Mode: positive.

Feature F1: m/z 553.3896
313.181 100 C20H25O3+, 314.184 17, 553.390 12 precursor
Annotation: Best ion formula, uncertain: C35H53O5+. This scan alone may not settle the call. Eluted at 473 s.
Candidates for C35H52O5 [M+H]+, with the chance of each: 8-Hydroxyhyperforin 8,1-hemiacetal, CC(C)=CCCC1(C)C(CC=C(C)C)CC2(CC=C(C)C)C(=O)C3(CC=C(C)C)OC2(O)C1(C(=O)C(C)C)C3=O 14%; something else 86%

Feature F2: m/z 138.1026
55.030 12 C2H3N2+ (loss of C5H9N), 55.042 8, 56.014 10, 56.050 100 C3H6N+ (loss of C4H6N2), 57.021 11, 57.045 15 C2H5N2+ (loss of C5H7N), 58.029 56, 81.045 13 C4H5N2+ (loss of C3H7N), 95.060 10 C5H7N2+ (loss of C2H5N), 96.056 21 C4H6N3+ (loss of C3H6), 97.076 20 C5H9N2+ (loss of C2H3N), 98.048 76, 98.071 83 C4H8N3+ (loss of C3H4), 99.055 17, 112.087 7 C5H10N3+ (loss of C2H2), 121.076 15 C7H9N2+ (loss of NH3), 122.071 42 C6H8N3+ (loss of CH4), 138.103 97 precursor
Annotation: Likely formula C7H11N3 ([M+H]+, ion C7H12N3+). Eluted at 476 s.

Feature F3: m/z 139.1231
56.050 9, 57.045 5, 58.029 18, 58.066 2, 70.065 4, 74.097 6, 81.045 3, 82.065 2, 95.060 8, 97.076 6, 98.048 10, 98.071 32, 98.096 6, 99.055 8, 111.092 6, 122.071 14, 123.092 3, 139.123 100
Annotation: Best ion formula, uncertain: C8H15N2+. This scan alone may not settle the call. Eluted at 440 s.

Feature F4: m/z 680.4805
57.070 86 C4H9+, 147.117 13 C11H15+, 251.047 5 C12H12O4P+, 327.078 32 C18H16O4P+, 328.081 8, 383.118 6, 383.141 72 C22H24O4P+, 384.144 20, 439.203 88 C26H32O4P+, 440.206 28, 495.233 7, 495.266 100 C30H40O4P+, 496.269 31, 497.275 6, 551.329 19 C34H48O4P+, 552.331 6, 604.904 5, 607.387 7
Annotation: [M+NH4]+ of C42H63O4P; best candidate, uncertain: Tris(2,4-di-tert-butylphenyl)phosphate, CC(C)(C)c1ccc(OP(=O)(Oc2ccc(C(C)(C)C)cc2C(C)(C)C)Oc2ccc(C(C)(C)C)cc2C(C)(C)C)c(C(C)(C)C)c1. Likely class: Organic phosphoric acids and derivatives. Eluted at 476 s.
Candidates for C42H63O4P [M+NH4]+, with the chance of each: Tris(2,4-di-tert-butylphenyl)phosphate, CC(C)(C)c1ccc(OP(=O)(Oc2ccc(C(C)(C)C)cc2C(C)(C)C)Oc2ccc(C(C)(C)C)cc2C(C)(C)C)c(C(C)(C)C)c1 54%; something else 46%

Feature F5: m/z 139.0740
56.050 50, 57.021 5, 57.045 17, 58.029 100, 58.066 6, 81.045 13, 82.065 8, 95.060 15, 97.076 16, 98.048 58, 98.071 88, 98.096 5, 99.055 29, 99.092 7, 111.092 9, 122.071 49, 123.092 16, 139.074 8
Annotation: Low-mass fragments fit 122.071 C6H8N3+, 99.055 C4H7N2O+, 98.071 C4H8N3+, 97.076 C5H9N2+, 95.060 C5H7N2+, 82.065 C5H8N+, 81.045 C4H5N2+, 58.066 C3H8N+. Eluted at 473 s.

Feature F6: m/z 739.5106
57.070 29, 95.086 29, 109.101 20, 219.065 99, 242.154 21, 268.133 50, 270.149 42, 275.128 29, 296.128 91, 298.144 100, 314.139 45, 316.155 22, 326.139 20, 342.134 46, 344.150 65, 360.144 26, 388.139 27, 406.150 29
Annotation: Low-mass fragments fit 109.101 C8H13+, 95.086 C7H11+. Eluted at 436 s.

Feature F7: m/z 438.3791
57.071 6 C4H9+, 60.045 6, 89.060 100, 99.017 6, 109.101 7 C8H13+, 123.138 6, 133.086 71, 177.113 13, 187.039 7, 197.175 8, 205.845 6, 227.027 7, 239.149 84 C10H23O6+, 240.153 10, 268.167 7, 282.168 6, 297.846 6, 360.218 6
Annotation: Likely formula C23H48O6 ([M+NH4]+, ion C23H52NO6+). Eluted at 445 s.
Candidates for C23H48O6 [M+NH4]+, with the chance of each: 2-[2-[2-[2-(2-tridecoxyethoxy)ethoxy]ethoxy]ethoxy]ethanol, CCCCCCCCCCCCCOCCOCCOCCOCCOCCO 13%; CCCCCCCCCCCC(C)OCCOCCOCCOCCOCCO (in silico) 8%; CCCCCCCC(CCCCC)OCCOCCOCCOCCOCCO 3%; something else 76%

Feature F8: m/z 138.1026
55.030 11 C2H3N2+ (loss of C5H9N), 55.042 9, 56.050 79 C3H6N+ (loss of C4H6N2), 57.021 7, 57.045 16 C2H5N2+ (loss of C5H7N), 58.029 37, 81.045 18 C4H5N2+ (loss of C3H7N), 95.060 11 C5H7N2+ (loss of C2H5N), 96.056 23 C4H6N3+ (loss of C3H6), 97.076 23 C5H9N2+ (loss of C2H3N), 98.048 64, 98.071 88 C4H8N3+ (loss of C3H4), 98.097 14 C6H12N+ (loss of CN2), 99.055 13, 111.092 17 C6H11N2+ (loss of HCN), 121.076 15 C7H9N2+ (loss of NH3), 122.071 44 C6H8N3+ (loss of CH4), 138.103 100 precursor
Annotation: Likely formula C7H11N3 ([M+H]+, ion C7H12N3+). Eluted at 450 s.

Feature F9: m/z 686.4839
187.076 28 C12H11O2+, 215.070 63 C13H11O3+, 219.065 30 C12H11O4+, 233.081 43 C13H13O4+, 235.097 27 C13H15O4+, 243.065 29 C14H11O4+, 261.076 49 C14H13O5+, 263.091 53 C14H15O5+, 279.086 49 C14H15O6+, 289.143 80 C17H21O4+, 307.081 66 C15H15O7+, 317.139 90 C18H21O5+, 325.092 49 C15H17O8+, 335.149 46 C18H23O6+, 363.217 32 C21H31O5+, 381.155 39, 391.212 100, 437.217 29
Annotation: Best ion formula, uncertain: C37H68NO10+. This scan alone may not settle the call. Eluted at 437 s.

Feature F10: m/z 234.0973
73.029 100 C3H5O2+, 109.076 5, 116.071 5 C5H10NO2+, 188.092 38 C8H14NO4+ (loss of CH2O2), 215.082 6, 234.097 18 precursor
Annotation: Likely formula C9H15NO6 ([M+H]+, ion C9H16NO6+). Likely class: Carboxylic acids and derivatives. This scan alone may not settle the call. Eluted at 443 s.
Candidates for C9H15NO6 [M+H]+, with the chance of each: 2-[bis(2-formyloxyethyl)amino]ethyl formate, O=COCCN(CCOC=O)CCOC=O 41%; 3-[bis(2-formyloxyethyl)amino]propanoic acid, O=COCCN(CCOC=O)CCC(=O)O 4%; something else 55%

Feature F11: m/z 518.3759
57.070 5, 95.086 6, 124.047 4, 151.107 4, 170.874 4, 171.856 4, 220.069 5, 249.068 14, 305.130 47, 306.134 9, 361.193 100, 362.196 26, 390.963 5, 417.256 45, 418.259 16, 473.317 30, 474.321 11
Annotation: Formula candidates: C31H53NO3P+ (score 0.13, explains 52%). Neutral losses: C2H7N to 473.317. Low-mass fragments fit 95.086 C7H11+. Eluted at 440 s.

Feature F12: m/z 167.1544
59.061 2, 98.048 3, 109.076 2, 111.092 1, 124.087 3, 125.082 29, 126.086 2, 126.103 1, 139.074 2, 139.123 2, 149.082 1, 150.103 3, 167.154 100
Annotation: Composition C10H19N2+; not identified further. Another ion of the same compound would help confirm this. Eluted at 467 s.

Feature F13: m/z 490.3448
57.070 9 C4H9+, 249.068 23 C13H14O3P+, 305.130 55 C17H22O3P+, 306.134 12, 361.193 100 C21H30O3P+, 362.197 22, 417.255 32 C25H38O3P+ (loss of C4H11N), 418.259 7, 473.317 18 C29H46O3P+ (loss of NH3), 474.322 5
Annotation: Best ion formula, uncertain: C29H49NO3P+. Eluted at 439 s.
Candidates for C29H45O3P [M+NH4]+, with the chance of each: CC(C)(C)c1ccc(OP(C)(=O)Oc2ccc(C(C)(C)C)cc2C(C)(C)C)c(C(C)(C)C)c1 24%; bis(2,4-ditert-butylphenyl) methyl phosphite, COP(Oc1ccc(C(C)(C)C)cc1C(C)(C)C)Oc1ccc(C(C)(C)C)cc1C(C)(C)C 7%; something else 69%

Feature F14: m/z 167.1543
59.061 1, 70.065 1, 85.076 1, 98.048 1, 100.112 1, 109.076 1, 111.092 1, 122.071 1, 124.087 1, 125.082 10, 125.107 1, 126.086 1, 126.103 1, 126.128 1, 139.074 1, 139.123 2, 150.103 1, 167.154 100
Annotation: Composition C10H19N2+; not identified further. Another ion of the same compound would help confirm this. Eluted at 446 s.

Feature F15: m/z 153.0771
59.061 12 C2H7N2+ (loss of C4H2N2O), 70.040 26, 70.065 12 C4H8N+ (loss of C2HN3O), 71.061 11 C3H7N2+ (loss of C3H2N2O), 72.045 31 C3H6NO+ (loss of C3H3N3), 85.040 25 C3H5N2O+ (loss of C3H4N2), 85.076 10 C4H9N2+ (loss of C2N2O), 95.060 26 C5H7N2+ (loss of CH2N2O), 108.044 14, 109.076 10, 110.071 18 C5H8N3+ (loss of HNCO), 111.067 38 C4H7N4+ (loss of C2H2O), 111.092 25, 112.051 76 C4H6N3O+ (loss of C2H3N), 112.087 100, 125.071 9, 126.055 13, 136.087 46
Annotation: Best ion formula, uncertain: C6H9N4O+. Eluted at 474 s.

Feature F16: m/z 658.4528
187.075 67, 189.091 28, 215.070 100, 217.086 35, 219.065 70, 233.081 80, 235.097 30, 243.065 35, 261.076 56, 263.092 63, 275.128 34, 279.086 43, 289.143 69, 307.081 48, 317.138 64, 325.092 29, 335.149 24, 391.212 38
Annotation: No annotation. Eluted at 437 s.

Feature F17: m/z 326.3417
57.070 9 C4H9+, 60.045 38 C2H6NO+, 60.046 5, 71.067 6, 83.086 6 C6H11+, 91.893 13, 95.085 8 C7H11+, 125.859 7, 256.264 19 C16H34NO+ (loss of C5H10), 326.342 100 precursor
Annotation: [M+H]+ of C21H43NO; probably amylamine-C16:0, CCCCCCCCCCCCCCCC(=O)NCCCCC or a near isomer. Eluted at 432 s.

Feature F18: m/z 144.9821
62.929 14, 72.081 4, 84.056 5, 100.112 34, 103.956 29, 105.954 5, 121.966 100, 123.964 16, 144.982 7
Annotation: Reads as inorganic or metal-containing ion. Eluted at 472 s.

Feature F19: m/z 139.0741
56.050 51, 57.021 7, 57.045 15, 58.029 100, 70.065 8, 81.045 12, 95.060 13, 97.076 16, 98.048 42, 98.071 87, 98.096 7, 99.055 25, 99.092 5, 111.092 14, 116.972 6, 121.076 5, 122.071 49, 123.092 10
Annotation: Low-mass fragments fit 122.071 C6H8N3+, 99.055 C4H7N2O+, 98.071 C4H8N3+, 97.076 C5H9N2+, 95.060 C5H7N2+, 81.045 C4H5N2+, 70.065 C4H8N+. Eluted at 449 s.

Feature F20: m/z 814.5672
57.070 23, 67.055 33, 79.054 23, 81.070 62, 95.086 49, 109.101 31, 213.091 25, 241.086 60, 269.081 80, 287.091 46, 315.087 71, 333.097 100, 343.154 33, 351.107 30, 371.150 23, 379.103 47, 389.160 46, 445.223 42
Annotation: Low-mass fragments fit 109.101 C8H13+, 95.086 C7H11+, 81.070 C6H9+, 79.054 C6H7+, 67.055 C5H7+, 57.070 C4H9+. Eluted at 453 s.

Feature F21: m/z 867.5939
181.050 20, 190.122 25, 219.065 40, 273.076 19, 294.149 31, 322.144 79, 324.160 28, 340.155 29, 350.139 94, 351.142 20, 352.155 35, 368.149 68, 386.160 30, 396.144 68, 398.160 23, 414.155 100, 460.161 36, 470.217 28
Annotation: Unassigned. Eluted at 450 s.

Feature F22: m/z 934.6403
83.049 39 C5H7O+, 107.049 38 C7H7O+, 149.060 43 C9H9O2+, 159.080 8 C11H11O+, 163.112 83 C11H15O+, 164.115 8, 205.122 11 C13H17O2+, 219.175 100 C15H23O+, 220.178 14, 259.169 34 C17H23O2+, 260.173 17, 267.123 7 C14H19O5+, 415.175 83 C23H27O7+, 416.179 17, 471.238 44 C27H35O7+, 472.239 12, 527.301 24 C31H43O7+, 528.303 14
Annotation: [M+NH4]+ of C56H84O10; best candidate, uncertain: CC(C)(C)c1cc(CCC(=O)OCC(CO)(COC(=O)CCc2cc(C(C)(C)C)c(O)c(C(C)(C)C)c2)COC(=O)CCc2cc(C(C)(C)C)c(O)c(C(C)(C)C)c2)cc(C(C)(C)C)c1O. Likely class: Benzene and substituted derivatives. Eluted at 448 s.
Candidates for C56H84O10 [M+NH4]+, with the chance of each: CC(C)(C)c1cc(CCC(=O)OCC(CO)(COC(=O)CCc2cc(C(C)(C)C)c(O)c(C(C)(C)C)c2)COC(=O)CCc2cc(C(C)(C)C)c(O)c(C(C)(C)C)c2)cc(C(C)(C)C)c1O 68%; something else 32%

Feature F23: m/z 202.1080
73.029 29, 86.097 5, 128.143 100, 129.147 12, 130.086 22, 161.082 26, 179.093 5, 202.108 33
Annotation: Composition C9H16NO4+; not identified further. This scan alone may not settle the call. Some main peaks are unassigned, so the spectrum may be mixed. Eluted at 441 s.

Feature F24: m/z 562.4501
57.070 20 C4H9+, 69.070 7 C5H9+, 71.086 23 C5H11+, 73.029 27 C3H5O2+, 77.006 7 C2H5OS+, 83.086 6 C6H11+, 85.101 15 C6H13+, 97.101 13 C7H13+, 105.001 100 C3H5O2S+, 106.004 5, 111.117 8 C8H15+, 345.210 8
Annotation: Likely formula C31H60O5S ([M+NH4]+, ion C31H64NO5S+). Eluted at 473 s.

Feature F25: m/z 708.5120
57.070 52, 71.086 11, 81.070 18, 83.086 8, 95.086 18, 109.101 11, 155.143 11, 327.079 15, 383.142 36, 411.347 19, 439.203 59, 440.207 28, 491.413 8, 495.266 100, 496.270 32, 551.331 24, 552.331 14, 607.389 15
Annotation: Low-mass fragments fit 155.143 C10H19O+, 109.101 C8H13+, 95.086 C7H11+, 83.086 C6H11+, 81.070 C6H9+, 71.086 C5H11+, 57.070 C4H9+. Eluted at 467 s.

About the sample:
Organism or sample type: Homo sapiens
MS platform: Q Exactive
Sample: material: human milk
Tags: Human milk, Breastmilk
Accession: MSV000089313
